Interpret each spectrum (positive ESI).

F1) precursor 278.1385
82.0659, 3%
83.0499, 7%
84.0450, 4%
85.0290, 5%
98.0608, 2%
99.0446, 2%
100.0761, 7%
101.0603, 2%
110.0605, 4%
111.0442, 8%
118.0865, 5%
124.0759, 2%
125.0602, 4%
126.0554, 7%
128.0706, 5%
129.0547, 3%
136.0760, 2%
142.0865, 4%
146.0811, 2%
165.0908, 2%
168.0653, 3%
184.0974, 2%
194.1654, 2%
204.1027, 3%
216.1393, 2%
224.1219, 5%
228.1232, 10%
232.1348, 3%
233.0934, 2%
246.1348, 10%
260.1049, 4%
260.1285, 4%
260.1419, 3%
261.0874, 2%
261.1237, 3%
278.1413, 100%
Precursor loses H2O to 260.1285. Fragments with one fitting formula: 168.0653 C8H10NO3+, 146.0811 C6H12NO3+, 142.0865 C7H12NO2+, 136.0760 C8H10NO+, 129.0547 C6H9O3+, 128.0706 C6H10NO2+, 126.0554 C6H8NO2+, 125.0602 C7H9O2+, 124.0759 C7H10NO+, 118.0865 C5H12NO2+, 111.0442 C6H7O2+, 110.0605 C6H8NO+, 101.0603 C5H9O2+, 100.0761 C5H10NO+, 99.0446 C5H7O2+, 85.0290 C4H5O2+, 84.0450 C4H6NO+. Eluted at 2.6 min.

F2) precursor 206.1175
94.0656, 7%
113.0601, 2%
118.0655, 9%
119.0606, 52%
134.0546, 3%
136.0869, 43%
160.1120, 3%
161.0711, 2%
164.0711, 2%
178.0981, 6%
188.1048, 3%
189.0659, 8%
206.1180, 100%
Best ion formula, uncertain: C12H16NO2+. Eluted at 2.6 min.

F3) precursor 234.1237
83.0497, 6% = C5H7O+
84.0451, 5% = C4H6NO+
98.0606, 9% = C5H8NO+
110.0604, 7% = C6H8NO+
111.0443, 6% = C6H7O2+
116.0707, 6% = C5H10NO2+
124.0761, 5% = C7H10NO+
125.0599, 6% = C7H9O2+
128.0707, 12% = C6H10NO2+
140.0344, 6%
140.0704, 6% = C7H10NO2+ (loss of C5H6N2)
142.0864, 16% = C7H12NO2+ (loss of C5H4N2)
160.0969, 13%
170.0812, 10%
184.0969, 6%
190.0975, 100% = C10H12N3O+ (loss of C2H4O)
202.1078, 16%
234.1246, 22% = C12H16N3O2+ (precursor)
Best ion formula, uncertain: C12H16N3O2+. Eluted at 2.6 min.

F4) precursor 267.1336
93.0704, 4% = C7H9+
95.0496, 3% = C6H7O+
95.0862, 4% = C7H11+
105.0706, 5% = C8H9+
107.0859, 4% = C8H11+
109.0649, 4% = C7H9O+
110.0606, 5% = C6H8NO+
119.0858, 4% = C9H11+
121.0651, 5% = C8H9O+
133.1014, 6%
136.0760, 4% = C8H10NO+
137.0599, 4% = C8H9O2+
147.0806, 4% = C10H11O+
150.0916, 5% = C9H12NO+
151.0758, 4% = C9H11O2+
161.0964, 5%
175.1118, 4% = C12H15O+ (loss of CH4N2O3)
179.0823, 4% = C9H11N2O2+ (loss of C4H8O2)
185.1333, 3%
189.0910, 4% = C12H13O2+ (loss of CH6N2O2)
189.1275, 4%
203.1433, 5%
204.1020, 5% = C12H14NO2+ (loss of CH5NO2)
206.9418, 5%
207.0762, 4% = C10H11N2O3+ (loss of C3H8O)
207.1143, 5%
217.0981, 4% = C12H13N2O2+ (loss of CH6O2)
221.1304, 4%
222.1132, 6% = C12H16NO3+ (loss of CH3NO)
231.1122, 7% = C13H15N2O2+ (loss of 2 H2O)
231.1382, 4%
235.1080, 10% = C12H15N2O3+ (loss of CH4O)
249.0873, 5%
249.1252, 23%
250.1085, 6% = C13H16NO4+ (loss of NH3)
267.1352, 100% = C13H19N2O4+ (precursor)
Likely formula C13H18N2O4 ([M+H]+, ion C13H19N2O4+). Eluted at 2.6 min.

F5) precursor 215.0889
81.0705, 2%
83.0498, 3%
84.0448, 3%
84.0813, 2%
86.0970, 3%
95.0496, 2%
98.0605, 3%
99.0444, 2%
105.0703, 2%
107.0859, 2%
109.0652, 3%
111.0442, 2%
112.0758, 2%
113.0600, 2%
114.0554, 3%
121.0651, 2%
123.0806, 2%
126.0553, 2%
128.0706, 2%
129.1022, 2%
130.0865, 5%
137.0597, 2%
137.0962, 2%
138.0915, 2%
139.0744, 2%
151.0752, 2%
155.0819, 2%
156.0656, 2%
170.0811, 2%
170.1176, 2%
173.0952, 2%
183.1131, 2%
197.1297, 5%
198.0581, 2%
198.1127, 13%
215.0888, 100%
Fragments with one fitting formula: 170.0811 C8H12NO3+, 156.0656 C7H10NO3+, 155.0819 C7H11N2O2+, 138.0915 C8H12NO+, 112.0758 C6H10NO+, 105.0703 C8H9+, 98.0605 C5H8NO+, 84.0448 C4H6NO+. Eluted at 2.7 min.

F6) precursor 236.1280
88.0764, 2% = C4H10NO+
112.0761, 1% = C6H10NO+
116.0710, 2% = C5H10NO2+
126.0557, 3% = C6H8NO2+
134.0966, 2% = C9H12N+
136.0626, 1%
136.0761, 2% = C8H10NO+
138.0550, 5% = C7H8NO2+ (loss of C6H10O)
141.0663, 2%
144.0657, 2% = C6H10NO3+ (loss of C7H8)
148.0758, 2% = C9H10NO+ (loss of C4H8O2)
148.1118, 1% = C10H14N+ (loss of C3H4O3)
152.0576, 1%
152.0700, 2% = C8H10NO2+ (loss of C5H8O)
158.0605, 3% = C10H8NO+ (loss of C3H10O2)
158.0961, 1% = C11H12N+ (loss of C2H6O3)
162.0908, 1% = C10H12NO+ (loss of C3H6O2)
164.1069, 1% = C10H14NO+ (loss of C3H4O2)
168.0658, 2% = C8H10NO3+ (loss of C5H8)
174.1276, 2% = C12H16N+ (loss of CH2O3)
176.0706, 2% = C10H10NO2+ (loss of C3H8O)
176.0825, 3% = C11H12O2+•
176.1076, 2% = C11H14NO+ (loss of C2H4O2)
178.0876, 3%
190.0843, 1%
190.0985, 6% = C12H14O2+•
190.1235, 3% = C12H16NO+ (loss of CH2O2)
191.0808, 3%
191.1185, 1%
192.1027, 2% = C11H14NO2+ (loss of C2H4O)
192.1384, 1% = C12H18NO+ (loss of CO2)
218.0813, 1%
218.0963, 3%
218.1189, 10%
219.0772, 3%
236.1290, 100% = C13H18NO3+ (precursor)
Likely formula C13H17NO3 ([M+H]+, ion C13H18NO3+). Eluted at 2.7 min.
Structure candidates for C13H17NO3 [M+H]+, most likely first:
  CC(=O)CC(C)NC(C(=O)O)c1ccccc1: 20%
  Virosine B, O=C1C=C2CC3C(O)CC2(O1)C1CCCCN31: 5%
  none of these: 75%

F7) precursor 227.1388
83.0495, 3% = C5H7O+
84.0811, 4% = C5H10N+
86.0968, 4% = C5H12N+
93.0702, 5% = C7H9+
95.0495, 4% = C6H7O+
97.0650, 4% = C6H9O+
98.0604, 4% = C5H8NO+
107.0857, 6% = C8H11+
109.0649, 4% = C7H9O+
112.1125, 5% = C7H14N+
121.0651, 5% = C8H9O+
121.1011, 4%
123.0802, 4%
126.0551, 7% = C6H8NO2+
128.0705, 4% = C6H10NO2+ (loss of C5H9NO)
130.0863, 10% = C6H12NO2+ (loss of C5H7NO)
138.0911, 4% = C8H12NO+ (loss of C3H7NO2)
139.0393, 6% = C7H7O3+ (loss of C4H12N2)
139.0751, 4% = C8H11O2+ (loss of C3H8N2O)
149.0597, 4% = C9H9O2+ (loss of C2H10N2O)
149.0955, 6% = C10H13O+ (loss of CH6N2O2)
149.1326, 3%
166.1224, 5% = C10H16NO+ (loss of CH3NO2)
167.0699, 7% = C9H11O3+ (loss of C2H8N2)
167.0819, 4% = C8H11N2O2+ (loss of C3H8O)
167.1180, 5% = C9H15N2O+ (loss of C2H4O2)
168.0651, 5% = C8H10NO3+ (loss of C3H9N)
168.1018, 7% = C9H14NO2+ (loss of C2H5NO)
181.1339, 5% = C10H17N2O+ (loss of CH2O2)
182.0813, 7% = C9H12NO3+ (loss of C2H7N)
182.1172, 7% = C10H16NO2+ (loss of CH3NO)
185.0923, 5% = C8H13N2O3+ (loss of C3H6)
195.1127, 5% = C10H15N2O2+ (loss of CH4O)
209.1309, 9%
210.1126, 4% = C11H16NO3+ (loss of NH3)
227.1390, 100% = C11H19N2O3+ (precursor)
Likely formula C11H18N2O3 ([M+H]+, ion C11H19N2O3+). Eluted at 2.7 min.

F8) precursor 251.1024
88.0398, 23% = C3H6NO2+
107.0861, 5% = C8H11+
119.0859, 4% = C9H11+
131.0860, 4% = C10H11+
133.1012, 4%
135.0806, 5%
138.0550, 5% = C7H8NO2+
145.1008, 8%
146.0600, 100% = C9H8NO+
149.0963, 4% = C10H13O+
159.1170, 6%
162.0548, 5% = C9H8NO2+ (loss of C3H7NO2)
163.1120, 5% = C11H15O+ (loss of CN2O3)
173.0715, 4% = C10H9N2O+ (loss of C2H6O3)
187.1489, 4%
191.0824, 6% = C10H11N2O2+ (loss of C2H4O2)
191.1065, 5%
205.0980, 9% = C11H13N2O2+ (loss of CH2O2)
205.1225, 5%
206.0818, 4% = C11H12NO3+ (loss of CH3NO)
215.0829, 7%
219.0766, 5% = C11H11N2O3+ (loss of CH4O)
219.1132, 5%
233.0932, 23% = C12H13N2O3+ (loss of H2O)
233.1289, 20%
233.1547, 6%
234.1115, 8%
251.1034, 72% = C12H15N2O4+ (precursor)
Best ion formula, uncertain: C12H15N2O4+. This spectrum alone may not be enough to confirm it. Eluted at 2.7 min.

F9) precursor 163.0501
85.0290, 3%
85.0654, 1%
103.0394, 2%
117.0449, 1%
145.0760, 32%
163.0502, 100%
Likely formula C8H6N2O2 ([M+H]+, ion C8H7N2O2+). Eluted at 2.7 min.

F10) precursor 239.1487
89.0603, 100% = C4H9O2+
133.0861, 45%
221.0952, 7%
221.1313, 6%
[M+H]+ of C10H22O6; a weak lead is pentaethylene glycol, OCCOCCOCCOCCOCCO or something close to it. This scan alone may not settle the call. Eluted at 2.7 min.
Structure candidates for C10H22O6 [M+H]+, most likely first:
  pentaethylene glycol, OCCOCCOCCOCCOCCO: 38%
  none of these: 62%

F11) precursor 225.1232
95.0495, 4% = C6H7O+
95.0860, 3% = C7H11+
105.0701, 4% = C8H9+
107.0858, 4% = C8H11+
109.0651, 4% = C7H9O+
112.0760, 3% = C6H10NO+
119.0856, 5% = C9H11+
123.0806, 4%
124.0759, 6% = C7H10NO+
133.0763, 3% = C8H9N2+ (loss of C3H8O3)
133.1013, 3%
136.0757, 3% = C8H10NO+ (loss of C3H7NO2)
137.0598, 4% = C8H9O2+ (loss of C3H8N2O)
137.0960, 4% = C9H13O+ (loss of C2H4N2O2)
138.0912, 3% = C8H12NO+ (loss of C3H5NO2)
147.0809, 5% = C10H11O+ (loss of CH6N2O2)
151.0755, 4% = C9H11O2+ (loss of C2H6N2O)
161.0957, 4%
164.1072, 3% = C10H14NO+ (loss of CH3NO2)
165.0545, 3% = C9H9O3+ (loss of C2H8N2)
165.0665, 3% = C8H9N2O2+ (loss of C3H8O)
165.0907, 5% = C10H13O2+ (loss of CH4N2O)
165.1026, 8% = C9H13N2O+ (loss of C2H4O2)
166.0863, 4% = C9H12NO2+ (loss of C2H5NO)
175.0865, 3% = C10H11N2O+ (loss of CH6O2)
179.1059, 3%
179.1187, 5% = C10H15N2O+ (loss of CH2O2)
180.0657, 4% = C9H10NO3+ (loss of C2H7N)
180.1008, 7%
183.1130, 4% = C9H15N2O2+ (loss of C2H2O)
193.0972, 7% = C10H13N2O2+ (loss of CH4O)
197.1287, 3% = C10H17N2O2+ (loss of CO)
207.0775, 3%
207.1142, 26%
208.0954, 6%
225.1238, 100% = C11H17N2O3+ (precursor)
Likely formula C11H16N2O3 ([M+H]+, ion C11H17N2O3+). Eluted at 2.7 min.

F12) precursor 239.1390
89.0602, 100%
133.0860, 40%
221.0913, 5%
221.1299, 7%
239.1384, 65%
Likely formula C12H18N2O3 ([M+H]+, ion C12H19N2O3+). Eluted at 2.8 min.
Structure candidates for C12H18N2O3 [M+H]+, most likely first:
  Secobarbital, C=CCC1(C(C)CCC)C(O)=NC(=O)N=C1O: 15%
  none of these: 85%

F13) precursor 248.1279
83.0498, 2% = C5H7O+
84.0450, 3% = C4H6NO+
88.0763, 2% = C4H10NO+
95.0498, 2% = C6H7O+
97.0652, 2% = C6H9O+
98.0606, 2% = C5H8NO+
110.0602, 2% = C6H8NO+
111.0443, 2% = C6H7O2+
112.0756, 2% = C6H10NO+
116.0709, 3% = C5H10NO2+
116.1074, 3% = C6H14NO+
124.0757, 2% = C7H10NO+
126.0551, 2% = C6H8NO2+
128.0706, 2% = C6H10NO2+
138.0551, 2% = C7H8NO2+
138.0916, 2% = C8H12NO+
146.0968, 2% = C10H12N+
154.1231, 2%
156.0656, 2% = C7H10NO3+ (loss of C7H8)
160.1336, 3%
162.0914, 3% = C10H12NO+ (loss of C4H6O2)
174.0914, 2% = C11H12NO+ (loss of C3H6O2)
188.1078, 2% = C12H14NO+ (loss of C2H4O2)
195.1021, 2% = C11H15O3+ (loss of C3H3N)
198.1131, 2% = C10H16NO3+ (loss of C4H2)
202.1237, 3% = C13H16NO+ (loss of CH2O2)
203.0818, 2%
216.1227, 2%
224.9274, 5%
230.0818, 3%
230.0963, 3%
230.1153, 6%
230.1555, 2%
231.0767, 3%
233.1049, 1% = C13H15NO3+•
248.1294, 100% = C14H18NO3+ (precursor)
Best ion formula, uncertain: C14H18NO3+. Eluted at 2.9 min.

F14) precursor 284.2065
89.0603, 65% = C4H9O2+
122.0968, 5%
133.0860, 58%
177.1127, 9%
195.1227, 4% = C8H19O5+ (loss of C4H11NO)
239.1491, 100% = C10H23O6+ (loss of C2H7N)
266.1474, 8%
266.1770, 8%
267.1350, 4%
Likely formula C12H26O6 ([M+NH4]+, ion C12H30NO6+). Class: Organooxygen compounds. Eluted at 2.9 min.
Structure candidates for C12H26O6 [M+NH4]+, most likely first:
  3,6,9,12,15-Pentaoxaheptadecan-1-ol, CCOCCOCCOCCOCCOCCO: 41%
  none of these: 59%

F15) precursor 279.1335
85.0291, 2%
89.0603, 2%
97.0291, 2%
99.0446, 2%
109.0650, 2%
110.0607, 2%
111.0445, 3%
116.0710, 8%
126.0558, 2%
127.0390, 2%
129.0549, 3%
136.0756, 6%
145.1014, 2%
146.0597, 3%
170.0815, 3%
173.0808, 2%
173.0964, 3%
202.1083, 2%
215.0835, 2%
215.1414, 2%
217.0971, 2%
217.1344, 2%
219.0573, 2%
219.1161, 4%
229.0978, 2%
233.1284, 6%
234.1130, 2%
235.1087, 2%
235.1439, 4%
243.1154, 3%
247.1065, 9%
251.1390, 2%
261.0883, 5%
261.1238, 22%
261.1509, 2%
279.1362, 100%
Precursor loses H2O to 261.1238, CO2 to 235.1439, CH2O2 to 233.1284. Fragments with one fitting formula: 170.0815 C8H12NO3+, 146.0597 C9H8NO+, 136.0756 C8H10NO+, 129.0549 C6H9O3+, 127.0390 C6H7O3+, 116.0710 C5H10NO2+, 111.0445 C6H7O2+, 109.0650 C7H9O+, 99.0446 C5H7O2+, 89.0603 C4H9O2+. Eluted at 2.9 min.

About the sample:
Source given for the study: environmental samples
MS platform: Q Exactive
Preparation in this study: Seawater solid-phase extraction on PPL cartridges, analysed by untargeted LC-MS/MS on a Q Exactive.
Extract: PPL solid-phase extraction
Material: coastal sea water DOM
Project: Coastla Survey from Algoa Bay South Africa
